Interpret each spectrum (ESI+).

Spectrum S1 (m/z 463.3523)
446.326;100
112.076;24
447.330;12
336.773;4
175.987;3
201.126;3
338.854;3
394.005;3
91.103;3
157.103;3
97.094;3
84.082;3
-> Losses from the precursor: NH3 to 446.326. Candidate ion formulas, none certain: C27H47N2O4+ (score 0.94, explains 49%). Assuming C27H47N2O4+: main product ions: 446.326 C27H44NO4+, 112.076 C6H10NO+. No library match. Retention time: 3.7 min.

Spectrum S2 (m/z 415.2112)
119.086;100 C9H11+
80.948;13
397.310;10
135.116;9 C10H15+
81.070;8 C6H9+
403.259;8
159.117;7 C12H15+
133.101;7 C10H13+
90.941;6
133.870;6
128.846;6
109.101;6 C8H13+
95.086;6 C7H11+
-> Ion formula probably C24H31O6+. Estimated probability 0.75. Retention time: 5.6 min.
Chance of each structure for C24H30O6 [M+H]+: Dimethyldibenzylidene sorbitol, Cc1ccc(C2OC3COC(c4ccc(C)c(C)c4)OC3C(C(O)CO)O2)cc1C: 0.08; CCc1ccc(C2OC3COC(c4ccc(CC)cc4)OC3C(C(O)CO)O2)cc1: 0.03; none of these: 0.89

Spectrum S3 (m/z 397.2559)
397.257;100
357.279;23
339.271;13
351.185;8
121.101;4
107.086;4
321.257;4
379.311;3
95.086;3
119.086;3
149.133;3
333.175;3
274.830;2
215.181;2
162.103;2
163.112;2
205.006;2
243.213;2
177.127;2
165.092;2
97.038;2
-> Small ions: 165.092 C10H13O2+, 163.112 C11H15O+, 149.133 C11H17+, 121.101 C9H13+, 119.086 C9H11+, 107.086 C8H11+, 95.086 C7H11+. No confident formula. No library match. Retention time: 5.8 min.

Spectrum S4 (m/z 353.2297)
353.228;100 precursor
157.101;13 C12H13+
335.240;13
159.117;11 C12H15+
211.148;10 C16H19+
95.086;10 C7H11+
81.070;6 C6H9+
121.101;4 C9H13+
133.102;4 C10H13+
93.070;4 C7H9+
197.133;3 C15H17+
131.086;3 C10H11+
173.133;3 C13H17+
169.101;3 C13H13+
317.224;2
107.086;2 C8H11+
143.086;2 C11H11+
225.164;2 C17H21+
311.201;2
299.199;2
183.118;2 C14H15+
215.145;2
65.925;1
-> Ion formula probably C18H34NaO5+. The call may need more than this one scan. Estimated probability 0.66. Retention time: 4.4 min.

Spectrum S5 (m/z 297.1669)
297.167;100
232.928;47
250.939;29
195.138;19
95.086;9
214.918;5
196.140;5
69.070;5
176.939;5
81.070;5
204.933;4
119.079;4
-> Ion formula probably C14H26NaO5+. The call may need more than this one scan. Retention time: 4.8 min.

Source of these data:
Sample origin: Rattus norvegicus
Mass spectrometer: Q Exactive
Preparation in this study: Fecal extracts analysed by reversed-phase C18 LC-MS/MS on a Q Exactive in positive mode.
Treatment: control diet
Material: feces
Title: ONR Primary - Rat - fecal
